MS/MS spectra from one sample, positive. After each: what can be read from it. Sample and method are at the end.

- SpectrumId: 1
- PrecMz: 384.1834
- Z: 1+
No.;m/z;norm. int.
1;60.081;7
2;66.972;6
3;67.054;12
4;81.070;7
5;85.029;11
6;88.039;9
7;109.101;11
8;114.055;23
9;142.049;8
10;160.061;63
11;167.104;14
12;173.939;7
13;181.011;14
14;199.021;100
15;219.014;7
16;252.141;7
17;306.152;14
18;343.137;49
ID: By mass alone: 160.061 C6H10NO4+, 114.055 C5H8NO2+, 109.101 C8H13+, 85.029 C4H5O2+, 67.054 C5H7+. Elutes at 751 s.

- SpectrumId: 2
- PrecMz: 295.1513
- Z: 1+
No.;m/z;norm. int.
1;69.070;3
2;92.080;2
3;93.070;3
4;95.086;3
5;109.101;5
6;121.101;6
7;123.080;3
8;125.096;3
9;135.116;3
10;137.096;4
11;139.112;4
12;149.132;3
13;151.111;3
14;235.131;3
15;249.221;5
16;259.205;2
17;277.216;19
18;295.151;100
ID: Losses from the precursor: C2H4O2 to 235.131. Tentative composition C14H24NaO5+. The call may need more than this one scan. Estimated probability 0.57. Elutes at 752 s.
Ranked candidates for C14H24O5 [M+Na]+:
  CC(=O)OC1CC(C(C)(C)O)C(OC(C)=O)CC1C 17%
  CC(=O)OCC(C)C1OCC(OC(C)=O)C(C)C1C 3%
  CCC1(C(C)C)OC(OC(C)=O)C(OC(C)=O)C1C 3%
  none of these 77%

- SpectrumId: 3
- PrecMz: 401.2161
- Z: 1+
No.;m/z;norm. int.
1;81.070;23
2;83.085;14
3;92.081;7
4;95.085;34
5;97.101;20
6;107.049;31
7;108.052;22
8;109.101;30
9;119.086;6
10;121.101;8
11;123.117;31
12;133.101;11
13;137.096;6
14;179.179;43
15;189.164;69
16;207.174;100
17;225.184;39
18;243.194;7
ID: Losses from the precursor: C6H8O6 to 225.184. By mass alone: 123.117 C9H15+, 109.101 C8H13+, 107.049 C7H7O+, 95.085 C7H11+, 81.070 C6H9+. Candidate ion formulas, none certain: C20H33O8+ 0.80. If right, neutral C20H32O8, [M+H]+. Elutes at 755 s.

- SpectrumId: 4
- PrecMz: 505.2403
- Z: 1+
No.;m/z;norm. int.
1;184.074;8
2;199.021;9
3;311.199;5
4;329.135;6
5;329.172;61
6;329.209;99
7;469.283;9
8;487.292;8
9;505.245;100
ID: Losses from the precursor: C6H8O6 to 329.209. Elutes at 758 s.

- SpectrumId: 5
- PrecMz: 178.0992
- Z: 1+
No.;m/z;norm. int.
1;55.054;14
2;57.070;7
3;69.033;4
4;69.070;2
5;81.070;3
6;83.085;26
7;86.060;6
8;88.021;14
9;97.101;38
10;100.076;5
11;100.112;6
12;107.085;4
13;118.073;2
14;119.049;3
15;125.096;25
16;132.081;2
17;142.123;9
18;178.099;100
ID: Losses from the precursor: HCl to 142.123. Assigned ions: 142.123 C8H16NO+, 97.101 C7H13+, 83.085 C6H11+, 55.054 C4H7+. C8H17ClNO+; most likely C8H16ClNO as [M+H]+. No structure assigned. Estimated probability 0.87. Elutes at 760 s.
Ranked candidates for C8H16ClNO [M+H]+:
  8-chlorooctanamide, NC(=O)CCCCCCCCl 34%
  3-chlorooctanamide, CCCCCC(Cl)CC(N)=O 6%
  none of these 60%

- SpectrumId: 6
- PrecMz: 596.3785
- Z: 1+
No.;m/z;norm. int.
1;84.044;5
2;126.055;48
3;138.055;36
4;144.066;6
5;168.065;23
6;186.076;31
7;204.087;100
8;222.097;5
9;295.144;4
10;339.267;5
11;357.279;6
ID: Assigned ions: 204.087 C8H14NO5+, 126.055 C6H8NO2+. Tentatively CC(=O)NC1C(OC2CC3C4CCC(C(C)CCC(=O)O)C4(C)CCC3C3(C)CCC(O)CC23)OC(CO)C(O)C1O or a related isomer (C32H53NO9, [M+H]+). Likely class: Steroids and steroid derivatives. Estimated probability 0.52. Elutes at 760 s.
Ranked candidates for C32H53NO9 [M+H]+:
  CC(=O)NC1C(OC2CC3C4CCC(C(C)CCC(=O)O)C4(C)CCC3C3(C)CCC(O)CC23)OC(CO)C(O)C1O 9%
  CC(=O)NC1C(OC2CCC3(C)C(C2)CC(O)C2C3CCC3(C)C(C(C)CCC(=O)O)CCC23)OC(CO)C(O)C1O 8%
  CC(=O)NC1C(OC2CC3CC(O)CCC3(C)C3CCC4(C)C(C(C)CCC(=O)O)CCC4C23)OC(CO)C(O)C1O 5%
  CC(=O)NC1C(OC2CCC3(C)C(CCC4C3CC(O)C3(C)C(C(C)CCC(=O)O)CCC43)C2)OC(CO)C(O)C1O 5%
  CC(=O)NC1C(OC2CCC3(C)C(C2)C(O)CC2C4CCC(C(C)CCC(=O)O)C4(C)CCC23)OC(CO)C(O)C1O 4%
  none of these 69%

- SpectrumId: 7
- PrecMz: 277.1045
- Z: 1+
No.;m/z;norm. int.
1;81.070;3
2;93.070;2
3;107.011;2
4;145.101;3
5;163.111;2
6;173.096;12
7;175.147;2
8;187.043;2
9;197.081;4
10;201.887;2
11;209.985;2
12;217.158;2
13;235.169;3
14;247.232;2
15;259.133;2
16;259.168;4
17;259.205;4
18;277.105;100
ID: Tentative composition C13H18NaO5+. This ion alone may not settle the call. Elutes at 760 s.

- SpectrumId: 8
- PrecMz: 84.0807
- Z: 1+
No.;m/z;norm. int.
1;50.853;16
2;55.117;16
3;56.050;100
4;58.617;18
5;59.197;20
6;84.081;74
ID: Losses from the precursor: C2H4 to 56.050. C5H10N+; most likely C5H9N as [M+H]+. No structure assigned. This scan alone may not settle the call. Estimated probability 0.78. Elutes at 762 s.
Ranked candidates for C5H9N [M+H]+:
  Pentanenitrile, CCCCC#N 13%
  none of these 87%

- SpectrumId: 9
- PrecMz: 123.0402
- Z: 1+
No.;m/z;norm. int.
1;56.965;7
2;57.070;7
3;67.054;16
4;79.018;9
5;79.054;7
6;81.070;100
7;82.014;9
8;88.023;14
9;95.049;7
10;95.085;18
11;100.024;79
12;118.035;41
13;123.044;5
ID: Reads as magnesium adduct ion (MgC4H7N2O+). Estimated probability 0.92. Elutes at 765 s.

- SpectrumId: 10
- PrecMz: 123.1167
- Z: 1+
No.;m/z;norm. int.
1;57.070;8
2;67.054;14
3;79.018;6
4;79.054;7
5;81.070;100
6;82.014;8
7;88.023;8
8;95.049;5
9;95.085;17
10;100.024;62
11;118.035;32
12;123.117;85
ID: Losses from the precursor: C2H4 to 95.085, C3H6 to 81.070, C4H8 to 67.054. Main product ions: 95.085 C7H11+, 81.070 C6H9+, 67.054 C5H7+, 57.070 C4H9+. Tentative composition C9H15+. Estimated probability 0.83. Elutes at 765 s.

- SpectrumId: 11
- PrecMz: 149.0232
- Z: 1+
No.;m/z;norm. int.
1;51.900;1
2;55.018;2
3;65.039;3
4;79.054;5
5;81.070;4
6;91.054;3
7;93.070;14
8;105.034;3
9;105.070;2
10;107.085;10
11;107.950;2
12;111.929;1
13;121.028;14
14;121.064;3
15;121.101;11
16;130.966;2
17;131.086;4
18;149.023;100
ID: Losses from the precursor: CO to 121.028, CO2 to 105.034. Main product ions: 121.028 C7H5O2+, 105.034 C7H5O+, 65.039 C5H5+. The ion is C8H5O3+. Elutes at 766 s.

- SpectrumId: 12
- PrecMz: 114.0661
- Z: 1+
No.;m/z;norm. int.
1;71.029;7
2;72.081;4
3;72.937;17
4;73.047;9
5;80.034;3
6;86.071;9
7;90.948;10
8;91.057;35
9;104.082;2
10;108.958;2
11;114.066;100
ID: Losses from the precursor: CO to 86.071. Tentative composition C4H8N3O+. The call may need more than this one scan. Elutes at 767 s.

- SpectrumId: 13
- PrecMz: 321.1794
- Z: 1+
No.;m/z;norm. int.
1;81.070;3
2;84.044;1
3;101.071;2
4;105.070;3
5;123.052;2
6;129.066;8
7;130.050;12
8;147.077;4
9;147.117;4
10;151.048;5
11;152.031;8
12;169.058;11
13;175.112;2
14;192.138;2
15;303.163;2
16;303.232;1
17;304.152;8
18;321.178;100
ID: Losses from the precursor: C5H7NO3 to 192.138. Main product ions: 304.152 C15H23NNaO4+, 169.058 C5H10N2NaO3+, 130.050 C5H8NO3+, 129.066 C5H9N2O2+. C15H26N2NaO4+; most likely C15H26N2O4 as [M+Na]+. No structure assigned. Estimated probability 0.72. Elutes at 768 s.

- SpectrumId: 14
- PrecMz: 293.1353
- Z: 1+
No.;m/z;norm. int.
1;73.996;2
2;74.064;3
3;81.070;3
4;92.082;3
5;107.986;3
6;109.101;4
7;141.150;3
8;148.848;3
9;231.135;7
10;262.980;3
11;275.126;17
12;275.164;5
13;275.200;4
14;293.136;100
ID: Losses from the precursor: H2O to 275.126. Main product ions: 275.126 C14H20NaO4+, 231.135 C13H20NaO2+, 109.101 C8H13+. Tentative composition C14H22NaO5+. Estimated probability 0.55. Elutes at 768 s.

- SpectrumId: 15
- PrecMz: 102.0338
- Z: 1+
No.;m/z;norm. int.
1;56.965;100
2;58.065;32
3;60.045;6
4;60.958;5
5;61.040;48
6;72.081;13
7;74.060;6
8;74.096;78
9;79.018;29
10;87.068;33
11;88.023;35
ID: Not annotated. Elutes at 769 s.

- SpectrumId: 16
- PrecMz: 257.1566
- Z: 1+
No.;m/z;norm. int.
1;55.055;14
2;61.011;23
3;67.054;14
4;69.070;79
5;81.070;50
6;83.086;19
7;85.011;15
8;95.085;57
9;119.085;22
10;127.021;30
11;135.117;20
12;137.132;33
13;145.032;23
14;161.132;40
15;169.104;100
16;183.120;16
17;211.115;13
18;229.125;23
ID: Losses from the precursor: C2H4 to 229.125, C2H6O to 211.115. Assigned ions: 169.104 C10H17S+, 95.085 C7H11+, 69.070 C5H9+. Tentative composition C14H25O2S+. Estimated probability 0.72. Elutes at 770 s.

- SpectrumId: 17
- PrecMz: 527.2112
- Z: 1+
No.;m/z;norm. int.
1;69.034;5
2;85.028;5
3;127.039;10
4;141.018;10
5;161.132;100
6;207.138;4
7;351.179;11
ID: Losses from the precursor: C6H8O6 to 351.179. Fragments: 161.132 C12H17+, 127.039 C6H7O3+. Tentative composition C25H35O12+. Estimated probability 0.77. Elutes at 773 s.

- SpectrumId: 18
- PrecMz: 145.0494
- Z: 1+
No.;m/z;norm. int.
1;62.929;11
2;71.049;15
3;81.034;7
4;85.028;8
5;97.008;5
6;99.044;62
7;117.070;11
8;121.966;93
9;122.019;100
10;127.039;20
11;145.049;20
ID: Losses from the precursor: H2O to 127.039, CH2O2 to 99.044, C2H2O3 to 71.049. Fragments: 127.039 C6H7O3+, 99.044 C5H7O2+. The ion is C6H9O4+. Much of the strong signal is not assigned to this ion. Elutes at 775 s.

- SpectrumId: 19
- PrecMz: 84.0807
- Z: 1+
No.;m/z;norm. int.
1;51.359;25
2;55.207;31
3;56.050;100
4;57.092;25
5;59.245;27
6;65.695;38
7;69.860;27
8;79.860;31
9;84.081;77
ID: Losses from the precursor: C2H4 to 56.050. The ion is C5H10N+. This scan alone may not settle the call. Elutes at 776 s.

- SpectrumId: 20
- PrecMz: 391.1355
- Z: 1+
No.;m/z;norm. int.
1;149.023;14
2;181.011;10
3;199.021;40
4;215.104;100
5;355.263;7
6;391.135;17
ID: Losses from the precursor: C6H8O6 to 215.104. Assigned ions: 215.104 C12H16NaO2+, 199.021 C6H8NaO6+, 181.011 C6H6NaO5+, 149.023 C8H5O3+. C18H24NaO8+; most likely C18H24O8 as [M+Na]+. No structure assigned. Estimated probability 0.83. Elutes at 779 s.

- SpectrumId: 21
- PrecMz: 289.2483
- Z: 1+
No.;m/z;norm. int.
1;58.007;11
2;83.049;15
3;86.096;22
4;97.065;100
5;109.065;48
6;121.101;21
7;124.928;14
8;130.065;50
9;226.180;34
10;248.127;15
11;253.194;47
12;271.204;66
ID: By mass alone: 97.065 C6H9O+, 86.096 C5H12N+. Commonly read as 86.096 (leucine or isoleucine immonium), though other structures fit. Elutes at 780 s.

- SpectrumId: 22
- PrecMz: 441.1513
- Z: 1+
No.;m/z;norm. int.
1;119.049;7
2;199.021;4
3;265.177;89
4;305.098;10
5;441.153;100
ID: The ion is C22H26NaO8+. This scan alone may not settle the call. Elutes at 780 s.

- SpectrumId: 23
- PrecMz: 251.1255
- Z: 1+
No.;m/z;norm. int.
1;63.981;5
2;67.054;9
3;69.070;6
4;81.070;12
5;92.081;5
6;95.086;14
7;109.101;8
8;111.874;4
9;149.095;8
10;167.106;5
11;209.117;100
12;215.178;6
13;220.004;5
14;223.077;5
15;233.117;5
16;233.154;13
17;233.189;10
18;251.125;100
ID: By mass alone: 109.101 C8H13+, 95.086 C7H11+, 81.070 C6H9+, 69.070 C5H9+, 67.054 C5H7+. Elutes at 782 s.

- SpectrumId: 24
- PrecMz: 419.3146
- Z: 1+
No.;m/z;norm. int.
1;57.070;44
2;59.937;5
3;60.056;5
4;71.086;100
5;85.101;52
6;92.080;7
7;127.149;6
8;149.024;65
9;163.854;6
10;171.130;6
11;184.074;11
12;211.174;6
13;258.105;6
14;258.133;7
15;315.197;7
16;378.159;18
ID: Tentatively Maxacalcitol, C=C1C(=CC=C2CCCC3(C)C2CCC3C(C)OCCC(C)(C)O)CC(O)CC1O or a related isomer (C26H42O4, [M+H]+). Likely class: Benzene and substituted derivatives. This scan alone may not settle the call. Estimated probability 0.59. Elutes at 783 s.
Ranked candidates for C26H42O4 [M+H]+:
  Maxacalcitol, C=C1C(=CC=C2CCCC3(C)C2CCC3C(C)OCCC(C)(C)O)CC(O)CC1O 39%
  Diisononyl phthalate, CC(C)CCCCCCOC(=O)c1ccccc1C(=O)OCCCCCCC(C)C 7%
  none of these 54%

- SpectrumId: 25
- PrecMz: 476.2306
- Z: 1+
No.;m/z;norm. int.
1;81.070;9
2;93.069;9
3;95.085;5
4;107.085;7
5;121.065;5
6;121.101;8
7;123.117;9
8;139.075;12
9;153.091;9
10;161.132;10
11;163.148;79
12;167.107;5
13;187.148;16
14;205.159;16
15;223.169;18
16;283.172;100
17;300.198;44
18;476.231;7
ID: Losses from the precursor: C6H8O6 to 300.198. Candidate ion formulas, none certain: C22H38NO8S+ 0.74. Assuming C22H38NO8S+: assigned ions: 300.198 C16H30NO2S+, 283.172 C16H27O2S+, 223.169 C14H23O2+, 163.148 C12H19+. Elutes at 785 s.

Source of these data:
Species: Homo sapiens
This injection: method: LC-MS/MS positive, data-dependent MS2 setting IE0; treatment: smokers; material: urine
Study: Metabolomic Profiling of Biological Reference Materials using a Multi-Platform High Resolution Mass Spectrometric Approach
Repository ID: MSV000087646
